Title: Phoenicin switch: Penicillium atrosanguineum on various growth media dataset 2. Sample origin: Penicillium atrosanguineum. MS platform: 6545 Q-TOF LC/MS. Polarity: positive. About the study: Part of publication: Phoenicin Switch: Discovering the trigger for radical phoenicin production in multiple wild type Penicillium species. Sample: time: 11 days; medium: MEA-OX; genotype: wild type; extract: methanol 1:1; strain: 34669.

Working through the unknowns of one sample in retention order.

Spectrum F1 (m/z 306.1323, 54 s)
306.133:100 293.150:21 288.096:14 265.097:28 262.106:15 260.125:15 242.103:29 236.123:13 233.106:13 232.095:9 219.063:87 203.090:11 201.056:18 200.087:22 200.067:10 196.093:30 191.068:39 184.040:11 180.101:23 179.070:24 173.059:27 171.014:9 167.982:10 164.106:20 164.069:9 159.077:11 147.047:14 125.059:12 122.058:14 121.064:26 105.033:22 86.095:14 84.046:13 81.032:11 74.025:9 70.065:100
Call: Mass differences fit CH2O2 to 260.125. Best ion formula, uncertain: C16H20NO5+. Estimated probability 0.57.
Structure candidates for C16H19NO5 [M+H]+, most likely first: 22% Rohitukine, Cc1cc(=O)c2c(O)cc(O)c(C3CCN(C)CC3O)c2o1; 15% nesocodin (oxo-form), COC1=CC(=CC=CN2CCCC2C(=O)O)C=C(OC)C1=O; 63% other

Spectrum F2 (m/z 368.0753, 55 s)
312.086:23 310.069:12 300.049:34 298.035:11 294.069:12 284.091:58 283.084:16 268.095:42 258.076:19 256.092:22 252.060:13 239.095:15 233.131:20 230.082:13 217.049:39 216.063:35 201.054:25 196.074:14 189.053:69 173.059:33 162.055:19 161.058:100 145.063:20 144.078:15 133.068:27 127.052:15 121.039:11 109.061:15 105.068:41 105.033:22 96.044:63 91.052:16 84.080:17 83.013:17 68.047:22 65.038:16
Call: Fragments with one fitting formula: 84.080 C5H10N+. Often a marker: 84.080 (lysine or pipecolate immonium); isomers are possible. Ranked ion formulas (unconfirmed): C14H19NNaO7S+ (96% of fragment height).

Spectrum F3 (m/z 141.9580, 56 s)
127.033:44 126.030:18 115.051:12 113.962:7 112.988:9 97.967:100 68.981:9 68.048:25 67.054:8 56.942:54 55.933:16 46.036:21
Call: Likely inorganic or metal-containing ion. This scan alone may not settle the call. Estimated probability 0.74.

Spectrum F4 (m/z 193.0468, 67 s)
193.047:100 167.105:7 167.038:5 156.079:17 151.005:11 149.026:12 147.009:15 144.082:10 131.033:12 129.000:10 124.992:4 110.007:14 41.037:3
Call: Composition C8H10NaO4+; not identified further. Another ion of the same compound would help confirm this.

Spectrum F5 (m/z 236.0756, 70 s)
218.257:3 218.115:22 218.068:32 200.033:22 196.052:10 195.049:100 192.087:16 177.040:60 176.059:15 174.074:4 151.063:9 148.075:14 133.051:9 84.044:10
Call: Mass differences fit CO2 to 192.087. Ranked ion formulas (unconfirmed): C9H18NO2S2+ (57% of fragment height).

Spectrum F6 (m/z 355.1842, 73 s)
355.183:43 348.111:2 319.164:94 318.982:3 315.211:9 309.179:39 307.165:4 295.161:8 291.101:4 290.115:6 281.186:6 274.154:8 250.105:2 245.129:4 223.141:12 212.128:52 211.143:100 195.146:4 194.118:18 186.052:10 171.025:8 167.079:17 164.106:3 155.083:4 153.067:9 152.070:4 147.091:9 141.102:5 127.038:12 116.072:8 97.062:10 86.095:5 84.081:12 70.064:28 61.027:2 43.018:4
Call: Mass differences fit 2 H2O to 319.164, CH2O2 to 309.179, C5H8O4 to 223.141. C17H27N2O6+; most likely C17H26N2O6 as [M+H]+. No structure assigned. Estimated probability 0.81.
Structure candidates for C17H26N2O6 [M+H]+, most likely first: 48% CC(C)CC1C(=O)N2CCCC2C2(O)OC(C(=O)O)(C(C)C)C(=O)N12; 52% other

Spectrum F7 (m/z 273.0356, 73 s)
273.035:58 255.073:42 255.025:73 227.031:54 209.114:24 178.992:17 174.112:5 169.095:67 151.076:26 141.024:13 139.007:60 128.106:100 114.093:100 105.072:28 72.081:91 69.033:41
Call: Mass differences fit H2O to 255.025, CH2O2 to 227.031. Fragments with one fitting formula: 72.081 C4H10N+.

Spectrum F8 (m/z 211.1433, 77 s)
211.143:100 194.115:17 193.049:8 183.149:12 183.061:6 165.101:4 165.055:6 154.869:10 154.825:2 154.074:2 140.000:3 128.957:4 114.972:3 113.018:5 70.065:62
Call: Mass differences fit NH3 to 194.115, CO to 183.149. [M+H]+ of C11H18N2O2; a weak lead is Cyclo(proline-leucine), CC(C)CC1NC(=O)C2CCCN2C1=O or something close to it. Estimated probability 0.60.
Structure candidates for C11H18N2O2 [M+H]+, most likely first: 39% Cyclo(proline-leucine), CC(C)CC1NC(=O)C2CCCN2C1=O; 61% other

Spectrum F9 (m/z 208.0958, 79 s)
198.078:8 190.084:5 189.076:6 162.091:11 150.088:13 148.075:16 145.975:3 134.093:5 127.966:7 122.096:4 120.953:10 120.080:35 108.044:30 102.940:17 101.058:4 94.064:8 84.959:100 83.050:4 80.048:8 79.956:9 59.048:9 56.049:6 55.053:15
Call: Mass differences fit CH2O2 to 162.091, C2H4O2 to 148.075. C11H14NO3+; most likely C11H13NO3 as [M+H]+. No structure assigned. Much of the strong signal is not assigned to this ion.

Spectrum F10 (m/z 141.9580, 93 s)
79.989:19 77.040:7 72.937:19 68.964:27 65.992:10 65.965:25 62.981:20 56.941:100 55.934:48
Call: Likely inorganic or metal-containing ion. Estimated probability 0.80.

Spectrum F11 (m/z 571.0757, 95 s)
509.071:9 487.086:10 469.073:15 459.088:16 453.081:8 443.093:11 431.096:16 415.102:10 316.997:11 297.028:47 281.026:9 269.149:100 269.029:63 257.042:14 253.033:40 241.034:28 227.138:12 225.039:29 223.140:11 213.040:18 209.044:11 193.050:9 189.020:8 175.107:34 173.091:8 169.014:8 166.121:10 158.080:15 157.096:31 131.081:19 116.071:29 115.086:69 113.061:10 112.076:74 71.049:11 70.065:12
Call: Fragments with one fitting formula: 116.071 C5H10NO2+, 115.086 C5H11N2O+, 70.065 C4H8N+.

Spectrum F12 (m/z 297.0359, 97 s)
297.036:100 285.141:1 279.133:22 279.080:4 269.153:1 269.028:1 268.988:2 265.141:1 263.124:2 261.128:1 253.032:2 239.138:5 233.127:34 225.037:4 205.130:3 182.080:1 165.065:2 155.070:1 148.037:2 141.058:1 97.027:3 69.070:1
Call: Best ion formula, uncertain: C14H10NaO6+. Another ion of the same compound would help confirm this.

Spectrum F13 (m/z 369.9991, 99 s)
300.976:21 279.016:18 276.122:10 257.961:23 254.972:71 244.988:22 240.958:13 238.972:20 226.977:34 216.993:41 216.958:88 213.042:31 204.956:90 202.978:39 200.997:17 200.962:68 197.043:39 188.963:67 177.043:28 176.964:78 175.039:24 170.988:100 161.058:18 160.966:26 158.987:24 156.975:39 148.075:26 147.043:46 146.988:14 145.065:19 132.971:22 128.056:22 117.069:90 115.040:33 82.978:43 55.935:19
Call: Mass differences fit C5H7NO3 to 240.958. Ranked ion formulas (unconfirmed): C9H12N3O9S2+ (100% of fragment height).

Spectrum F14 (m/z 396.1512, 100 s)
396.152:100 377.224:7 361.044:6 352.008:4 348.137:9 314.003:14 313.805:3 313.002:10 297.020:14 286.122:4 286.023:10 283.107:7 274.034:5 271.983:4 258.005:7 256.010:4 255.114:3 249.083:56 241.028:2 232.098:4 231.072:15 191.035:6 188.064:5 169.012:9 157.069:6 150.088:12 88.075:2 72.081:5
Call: C19H23N3NaO5+; most likely C19H23N3O5 as [M+Na]+. No structure assigned. This scan alone may not settle the call. Estimated probability 0.86.
Structure candidates for C19H23N3O5 [M+Na]+, most likely first: 11% O=C1CCC(C(=O)N2CCCC2C(=O)NC(Cc2ccccc2)C(=O)O)N1 (in silico); 89% other

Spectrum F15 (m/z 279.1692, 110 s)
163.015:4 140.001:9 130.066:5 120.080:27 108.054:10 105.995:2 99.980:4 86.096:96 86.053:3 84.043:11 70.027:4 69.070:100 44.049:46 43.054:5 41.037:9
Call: [M+H]+ of C15H22N2O3; a weak lead is H-Ile-Phe, CCC(C)C(N)C(=O)NC(Cc1ccccc1)C(=O)O or something close to it. This scan alone may not settle the call. Estimated probability 0.69.
Structure candidates for C15H22N2O3 [M+H]+, most likely first: 26% H-Ile-Phe, CCC(C)C(N)C(=O)NC(Cc1ccccc1)C(=O)O; 16% H-Leu-Phe-OH, CC(C)CC(N)C(=O)NC(Cc1ccccc1)C(=O)O; 58% other

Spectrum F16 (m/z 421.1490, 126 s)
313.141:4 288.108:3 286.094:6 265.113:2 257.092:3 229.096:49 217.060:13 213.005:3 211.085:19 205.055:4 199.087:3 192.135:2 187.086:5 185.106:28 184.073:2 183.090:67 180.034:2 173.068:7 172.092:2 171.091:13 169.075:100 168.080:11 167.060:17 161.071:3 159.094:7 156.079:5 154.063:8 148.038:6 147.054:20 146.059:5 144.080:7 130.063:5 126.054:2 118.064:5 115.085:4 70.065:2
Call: [M+H]+ of C22H20N4O5; best candidate, uncertain: Fumigatoside F, CC1NC2N(C1=O)c1ccccc1C2(O)CC(C(=O)O)n1cnc2ccccc2c1=O. This scan alone may not settle the call. Estimated probability 0.61.
Structure candidates for C22H20N4O5 [M+H]+, most likely first: 61% Fumigatoside F, CC1NC2N(C1=O)c1ccccc1C2(O)CC(C(=O)O)n1cnc2ccccc2c1=O; 39% other
